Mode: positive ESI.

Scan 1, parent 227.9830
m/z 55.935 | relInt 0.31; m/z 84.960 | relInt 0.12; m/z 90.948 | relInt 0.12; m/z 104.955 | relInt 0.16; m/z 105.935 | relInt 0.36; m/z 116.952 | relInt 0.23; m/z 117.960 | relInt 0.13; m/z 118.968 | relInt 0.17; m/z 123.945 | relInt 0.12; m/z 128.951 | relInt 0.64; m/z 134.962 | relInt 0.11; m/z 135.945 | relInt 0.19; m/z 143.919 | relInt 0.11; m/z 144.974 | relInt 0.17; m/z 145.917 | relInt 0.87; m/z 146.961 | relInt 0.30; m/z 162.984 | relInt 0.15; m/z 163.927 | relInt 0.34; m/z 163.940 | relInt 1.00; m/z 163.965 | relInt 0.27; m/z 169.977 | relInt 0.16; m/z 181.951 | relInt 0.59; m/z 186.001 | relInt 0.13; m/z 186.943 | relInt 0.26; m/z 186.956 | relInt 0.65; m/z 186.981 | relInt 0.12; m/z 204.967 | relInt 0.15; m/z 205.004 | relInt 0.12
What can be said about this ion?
Likely inorganic or metal-containing ion. Estimated probability 0.65. Retention time: 718 s.

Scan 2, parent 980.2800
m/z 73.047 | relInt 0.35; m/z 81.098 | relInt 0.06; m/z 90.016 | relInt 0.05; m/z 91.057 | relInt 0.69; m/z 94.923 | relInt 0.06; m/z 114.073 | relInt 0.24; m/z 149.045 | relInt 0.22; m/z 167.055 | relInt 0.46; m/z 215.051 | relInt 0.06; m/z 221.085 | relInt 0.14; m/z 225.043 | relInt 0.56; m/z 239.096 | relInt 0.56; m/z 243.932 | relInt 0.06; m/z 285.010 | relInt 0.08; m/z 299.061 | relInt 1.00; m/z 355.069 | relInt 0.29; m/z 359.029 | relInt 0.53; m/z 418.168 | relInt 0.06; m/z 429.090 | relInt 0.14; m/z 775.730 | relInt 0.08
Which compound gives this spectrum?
Likely siloxane background ion. Estimated probability 0.95. Retention time: 686 s.

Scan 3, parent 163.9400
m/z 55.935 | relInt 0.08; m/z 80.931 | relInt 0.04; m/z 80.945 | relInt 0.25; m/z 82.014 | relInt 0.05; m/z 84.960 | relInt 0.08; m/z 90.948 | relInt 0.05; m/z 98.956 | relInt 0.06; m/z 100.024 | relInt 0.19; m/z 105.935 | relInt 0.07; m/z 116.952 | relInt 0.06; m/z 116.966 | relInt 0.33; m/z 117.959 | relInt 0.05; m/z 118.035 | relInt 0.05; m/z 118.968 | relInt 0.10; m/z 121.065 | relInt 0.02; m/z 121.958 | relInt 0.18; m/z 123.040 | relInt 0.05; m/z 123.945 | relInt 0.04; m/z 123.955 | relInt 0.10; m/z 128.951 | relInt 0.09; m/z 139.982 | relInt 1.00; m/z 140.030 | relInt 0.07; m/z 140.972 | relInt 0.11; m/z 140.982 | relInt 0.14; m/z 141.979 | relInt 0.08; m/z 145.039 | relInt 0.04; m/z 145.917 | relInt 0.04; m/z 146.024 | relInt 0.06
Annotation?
Likely inorganic or metal-containing ion. Estimated probability 0.80. Retention time: 747 s.

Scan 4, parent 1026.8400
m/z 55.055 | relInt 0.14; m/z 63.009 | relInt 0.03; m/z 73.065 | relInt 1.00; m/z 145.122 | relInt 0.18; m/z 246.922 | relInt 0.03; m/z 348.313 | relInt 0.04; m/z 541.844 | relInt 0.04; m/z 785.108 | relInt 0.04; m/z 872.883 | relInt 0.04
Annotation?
Fragments with one fitting formula: 145.122 C8H17O2+, 73.065 C4H9O+, 55.055 C4H7+. Retention time: 667 s.

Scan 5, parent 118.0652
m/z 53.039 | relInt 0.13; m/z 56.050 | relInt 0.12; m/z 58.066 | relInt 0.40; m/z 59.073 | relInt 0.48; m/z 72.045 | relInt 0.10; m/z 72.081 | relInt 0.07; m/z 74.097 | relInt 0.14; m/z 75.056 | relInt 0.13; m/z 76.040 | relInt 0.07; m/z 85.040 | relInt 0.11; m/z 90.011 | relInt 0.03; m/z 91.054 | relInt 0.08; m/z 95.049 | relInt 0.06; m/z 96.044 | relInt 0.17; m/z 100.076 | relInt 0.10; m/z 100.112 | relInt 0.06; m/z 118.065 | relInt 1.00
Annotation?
Ion formula C8H8N+; adduct and structure open. Retention time: 704 s.

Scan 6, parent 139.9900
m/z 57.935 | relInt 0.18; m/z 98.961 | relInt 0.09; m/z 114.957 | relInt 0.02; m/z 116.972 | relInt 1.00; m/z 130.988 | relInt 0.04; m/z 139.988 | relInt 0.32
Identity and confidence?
Likely inorganic or metal-containing ion. Estimated probability 0.80. Retention time: 616 s.

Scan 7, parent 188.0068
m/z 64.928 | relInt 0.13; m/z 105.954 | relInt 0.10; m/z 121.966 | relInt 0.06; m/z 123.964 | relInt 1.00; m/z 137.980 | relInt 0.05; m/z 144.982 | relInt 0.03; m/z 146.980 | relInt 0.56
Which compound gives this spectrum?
Likely inorganic or metal-containing ion. Estimated probability 0.80. Retention time: 688 s.

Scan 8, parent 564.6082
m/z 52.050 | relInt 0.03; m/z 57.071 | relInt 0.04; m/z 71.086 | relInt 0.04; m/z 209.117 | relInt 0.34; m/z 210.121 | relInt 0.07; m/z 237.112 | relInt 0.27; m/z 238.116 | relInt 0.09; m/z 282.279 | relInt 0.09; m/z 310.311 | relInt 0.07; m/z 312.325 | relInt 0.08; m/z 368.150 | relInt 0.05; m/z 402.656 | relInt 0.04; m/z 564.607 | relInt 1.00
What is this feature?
Fragments with one fitting formula: 71.086 C5H11+, 57.071 C4H9+. Retention time: 628 s.

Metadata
Organism or sample type: Mus musculus
Instrument: Q Exactive
Treatment: sleep deprivation
Material: serum
Extract: methanol-water (4:1)
Method: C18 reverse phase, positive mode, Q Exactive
Strain: C57BL/6N
Study: ONR Primary - plasma
